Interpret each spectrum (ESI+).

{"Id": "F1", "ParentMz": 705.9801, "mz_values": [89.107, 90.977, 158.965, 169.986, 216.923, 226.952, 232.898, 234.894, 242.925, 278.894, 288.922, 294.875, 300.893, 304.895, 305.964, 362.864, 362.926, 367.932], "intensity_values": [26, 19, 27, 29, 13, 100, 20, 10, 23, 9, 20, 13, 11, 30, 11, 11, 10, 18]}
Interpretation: Fragments with one fitting formula: 89.107 C4H13N2+. Formula: undetermined. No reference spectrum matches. Observed at 0.2 min.

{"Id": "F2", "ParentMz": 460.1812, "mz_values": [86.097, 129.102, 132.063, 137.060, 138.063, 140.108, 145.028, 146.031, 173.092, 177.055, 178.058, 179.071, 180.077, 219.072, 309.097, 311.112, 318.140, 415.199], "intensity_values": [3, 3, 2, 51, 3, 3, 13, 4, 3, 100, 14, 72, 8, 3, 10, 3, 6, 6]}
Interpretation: Likely formula C20H26O11 ([M+NH4]+, ion C20H30NO11+). Estimated probability 0.77. Observed at 2.7 min.

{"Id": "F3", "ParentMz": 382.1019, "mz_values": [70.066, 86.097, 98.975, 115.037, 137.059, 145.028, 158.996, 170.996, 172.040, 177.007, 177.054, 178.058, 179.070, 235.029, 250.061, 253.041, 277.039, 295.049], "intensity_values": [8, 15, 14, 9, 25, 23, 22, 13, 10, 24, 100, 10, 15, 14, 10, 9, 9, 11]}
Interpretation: Best ion formula, uncertain: C17H17N3NaO6+. This ion alone may not settle the call. Estimated probability 0.59. Observed at 3.0 min.

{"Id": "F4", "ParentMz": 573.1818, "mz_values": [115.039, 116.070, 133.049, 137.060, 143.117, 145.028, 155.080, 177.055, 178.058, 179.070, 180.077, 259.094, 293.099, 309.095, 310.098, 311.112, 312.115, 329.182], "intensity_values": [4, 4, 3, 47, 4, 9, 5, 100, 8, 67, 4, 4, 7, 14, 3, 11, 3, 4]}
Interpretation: Best ion formula, uncertain: C25H33O15+. Estimated probability 0.77. Observed at 3.0 min.

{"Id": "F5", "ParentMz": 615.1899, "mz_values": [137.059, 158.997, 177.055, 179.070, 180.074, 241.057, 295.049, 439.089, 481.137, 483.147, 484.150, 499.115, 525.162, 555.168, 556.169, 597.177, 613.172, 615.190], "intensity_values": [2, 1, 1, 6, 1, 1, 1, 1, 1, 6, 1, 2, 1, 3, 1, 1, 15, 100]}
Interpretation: Losses from the precursor: C2H4O2 to 555.168, C5H8O4 to 483.147. Best ion formula, uncertain: C25H36NaO16+. Estimated probability 0.72. Observed at 3.0 min.

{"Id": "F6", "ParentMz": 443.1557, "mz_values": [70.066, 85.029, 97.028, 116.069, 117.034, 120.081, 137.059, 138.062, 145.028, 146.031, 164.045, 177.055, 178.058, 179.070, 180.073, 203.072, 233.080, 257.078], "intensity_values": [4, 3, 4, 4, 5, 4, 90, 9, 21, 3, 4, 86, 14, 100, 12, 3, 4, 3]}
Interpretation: Best ion formula, uncertain: C20H27O11+. Estimated probability 0.52. Observed at 3.0 min.

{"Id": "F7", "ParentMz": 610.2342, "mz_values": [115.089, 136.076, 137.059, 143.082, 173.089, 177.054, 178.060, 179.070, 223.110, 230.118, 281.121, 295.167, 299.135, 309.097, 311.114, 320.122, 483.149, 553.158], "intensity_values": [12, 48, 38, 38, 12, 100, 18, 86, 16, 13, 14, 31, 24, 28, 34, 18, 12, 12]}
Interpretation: Best ion formula, uncertain: C25H40NO16+. Estimated probability 0.54. Observed at 3.0 min.

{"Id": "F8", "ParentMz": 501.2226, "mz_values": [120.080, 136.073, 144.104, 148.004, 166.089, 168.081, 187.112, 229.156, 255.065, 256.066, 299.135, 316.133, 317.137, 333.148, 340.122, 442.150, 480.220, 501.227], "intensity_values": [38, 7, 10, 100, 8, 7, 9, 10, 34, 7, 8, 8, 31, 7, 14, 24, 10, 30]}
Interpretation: Losses from the precursor: C3H9N to 442.150. Fragments with one fitting formula: 120.080 C8H10N+. Formula: undetermined. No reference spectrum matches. Observed at 3.5 min.

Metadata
Organism or sample type: Acinonyx jubatus
MS platform: maXis
Preparation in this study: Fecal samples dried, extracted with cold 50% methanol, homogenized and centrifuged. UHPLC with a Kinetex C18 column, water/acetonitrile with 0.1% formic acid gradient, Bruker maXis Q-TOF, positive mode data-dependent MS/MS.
Extract: 50% methanol
Method: C18 UHPLC, maXis Q-TOF, positive mode
Treatment: diet transition phase 3
Material: feces
Dataset: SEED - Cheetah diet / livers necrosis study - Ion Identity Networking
